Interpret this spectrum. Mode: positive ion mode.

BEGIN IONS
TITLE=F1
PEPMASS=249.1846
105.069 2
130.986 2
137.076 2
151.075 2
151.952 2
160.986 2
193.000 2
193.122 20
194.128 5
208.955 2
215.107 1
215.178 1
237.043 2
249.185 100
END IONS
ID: Losses from the precursor: C4H8 to 193.122. Fragments: 193.122 C12H17O2+, 151.075 C9H11O2+, 105.069 C8H9+. Ion C16H25O2+, likely [M+H]+ of C16H24O2; structure open. It comes off at 4.7 min.
Ranked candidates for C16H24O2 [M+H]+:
2,2,4,4,5,7,8-heptamethyl-3H-chromen-6-ol, Cc1c(C)c2c(c(C)c1O)C(C)(C)CC(C)(C)O2, p=12%
3',5'-Bis(tert-butyl)-4'-hydroxyacetophenone, CC(=O)c1cc(C(C)(C)C)c(O)c(C(C)(C)C)c1, p=4%
CC(C)c1cc(OC2CC2)cc(OC(C)(C)C)c1, p=4%
other, p=80%

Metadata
Organism listed for the study: Homo sapiens
Acquired on: maXis
Preparation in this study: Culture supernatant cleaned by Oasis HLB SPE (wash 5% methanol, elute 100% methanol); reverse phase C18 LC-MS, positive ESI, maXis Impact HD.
Medium: reinforced clostridial medium
Strain: Propionibacterium acnes HL036PA3
Setting: anaerobic
Extract: SPE, 100% methanol elution
Method: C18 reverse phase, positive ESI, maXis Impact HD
Material: culture supernatant
Study: HMP cultures full set
Accession: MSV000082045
